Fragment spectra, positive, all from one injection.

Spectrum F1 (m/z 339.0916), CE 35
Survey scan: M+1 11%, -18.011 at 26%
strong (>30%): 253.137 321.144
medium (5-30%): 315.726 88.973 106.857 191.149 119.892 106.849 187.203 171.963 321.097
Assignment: Ion formula probably C12H19O11+. Some main peaks are unassigned, so the spectrum may be mixed. RT 2016 s.

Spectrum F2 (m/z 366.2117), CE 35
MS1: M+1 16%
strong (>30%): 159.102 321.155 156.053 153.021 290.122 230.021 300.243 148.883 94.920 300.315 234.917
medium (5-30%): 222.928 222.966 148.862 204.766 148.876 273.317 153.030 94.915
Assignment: Mass differences fit C2H7N to 321.155. No confident formula. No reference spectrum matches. RT 2023 s.

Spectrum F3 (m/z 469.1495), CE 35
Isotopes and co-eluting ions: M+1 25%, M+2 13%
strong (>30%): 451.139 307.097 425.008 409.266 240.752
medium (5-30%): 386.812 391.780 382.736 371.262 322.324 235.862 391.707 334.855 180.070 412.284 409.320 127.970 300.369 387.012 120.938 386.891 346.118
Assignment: Mass differences fit H2O to 451.139, C6H10O5 to 307.097. No confident formula. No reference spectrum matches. RT 2067 s.

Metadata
Listed for the study as a whole: Petroselinum crispum, blank sample
Mass spectrometer: LTQ-FT (Thermo Fisher Scientific)
This injection: treatment: greenhouse grown; cultivar: Paramount; organism: Petroselinum crispum; tissue: shoot
Study: LC-MS analysis of parsley
